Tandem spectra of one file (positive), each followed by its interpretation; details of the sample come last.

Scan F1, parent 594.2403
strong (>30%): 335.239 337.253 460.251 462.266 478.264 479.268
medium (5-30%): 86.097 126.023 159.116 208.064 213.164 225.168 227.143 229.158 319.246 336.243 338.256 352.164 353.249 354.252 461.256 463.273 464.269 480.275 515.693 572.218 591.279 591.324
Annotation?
Best ion formula, uncertain: C26H44NO10S2+. Class: Steroids and steroid derivatives. RT 283 s.
Structure candidates for C26H43NO10S2 [M+H]+, most likely first: 30% CC(CCC(=O)NCCS(=O)(=O)O)C1CCC2C3C(O)C=C4CC(OS(=O)(=O)O)CCC4(C)C3CC(O)C12C | 70% not listed
Assigned peaks: 86.097 C5H12N+ | 126.023 C2H8NO3S+ | 208.064 C7H14NO4S+ | 213.164 C16H21+ | 225.168 C14H25S+ | 227.143 C16H19O+ | 319.246 C21H35S+ | 335.239 C24H31O+ | 337.253 C24H33O+ | 353.249 C24H33O2+ | 460.251 C23H40O7S+• | 463.273 C23H43O7S+

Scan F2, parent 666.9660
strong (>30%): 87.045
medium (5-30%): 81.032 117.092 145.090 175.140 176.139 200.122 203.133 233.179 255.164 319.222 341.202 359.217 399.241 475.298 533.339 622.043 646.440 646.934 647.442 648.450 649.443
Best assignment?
Low-mass fragments fit 117.092 C6H13O2+, 87.045 C4H7O2+. RT 568 s.

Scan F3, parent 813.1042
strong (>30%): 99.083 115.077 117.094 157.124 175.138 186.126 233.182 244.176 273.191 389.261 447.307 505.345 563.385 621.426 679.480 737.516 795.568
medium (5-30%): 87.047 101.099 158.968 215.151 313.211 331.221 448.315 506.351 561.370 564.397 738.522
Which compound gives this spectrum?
Low-mass fragments fit 157.124 C9H17O2+, 115.077 C6H11O2+. RT 603 s.

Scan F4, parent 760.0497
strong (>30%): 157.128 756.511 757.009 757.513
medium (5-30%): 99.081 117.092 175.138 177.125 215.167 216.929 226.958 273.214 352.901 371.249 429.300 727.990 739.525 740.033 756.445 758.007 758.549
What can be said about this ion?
Low-mass fragments fit 117.092 C6H13O2+, 99.081 C6H11O+. RT 636 s.

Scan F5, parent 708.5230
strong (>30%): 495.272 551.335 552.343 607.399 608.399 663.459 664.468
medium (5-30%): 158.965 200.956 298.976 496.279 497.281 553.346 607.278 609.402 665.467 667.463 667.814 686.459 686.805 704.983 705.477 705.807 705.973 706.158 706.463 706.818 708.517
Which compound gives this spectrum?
Formula candidates: C37H75NO9P+ 0.12. RT 696 s.

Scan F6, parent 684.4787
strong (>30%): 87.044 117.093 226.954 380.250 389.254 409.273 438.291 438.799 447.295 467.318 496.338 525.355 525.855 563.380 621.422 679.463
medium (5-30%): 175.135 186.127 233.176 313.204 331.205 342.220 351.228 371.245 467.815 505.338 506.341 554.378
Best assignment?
Low-mass fragments fit 117.093 C6H13O2+, 87.044 C4H7O2+. RT 711 s.

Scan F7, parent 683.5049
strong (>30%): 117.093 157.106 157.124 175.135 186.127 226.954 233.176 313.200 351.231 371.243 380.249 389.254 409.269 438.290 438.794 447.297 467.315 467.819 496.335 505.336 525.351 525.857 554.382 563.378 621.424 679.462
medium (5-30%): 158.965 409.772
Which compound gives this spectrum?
Low-mass fragments fit 157.124 C9H17O2+. RT 713 s.

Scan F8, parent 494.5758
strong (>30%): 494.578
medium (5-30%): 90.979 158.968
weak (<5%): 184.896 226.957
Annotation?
Reads as inorganic or metal-containing ion. This scan alone may not settle the call. RT 631 s.

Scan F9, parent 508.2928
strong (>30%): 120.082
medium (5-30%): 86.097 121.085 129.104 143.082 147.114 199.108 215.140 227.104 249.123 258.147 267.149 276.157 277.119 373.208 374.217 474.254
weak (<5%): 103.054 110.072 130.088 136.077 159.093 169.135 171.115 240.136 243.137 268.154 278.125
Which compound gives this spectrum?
Low-mass fragments fit 143.082 C6H11N2O2+, 120.082 C8H10N+, 86.097 C5H12N+. Possible markers: 120.082 (phenylalanine immonium). RT 222 s.

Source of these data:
Organism: Mus musculus
Acquired on: maXis
Preparation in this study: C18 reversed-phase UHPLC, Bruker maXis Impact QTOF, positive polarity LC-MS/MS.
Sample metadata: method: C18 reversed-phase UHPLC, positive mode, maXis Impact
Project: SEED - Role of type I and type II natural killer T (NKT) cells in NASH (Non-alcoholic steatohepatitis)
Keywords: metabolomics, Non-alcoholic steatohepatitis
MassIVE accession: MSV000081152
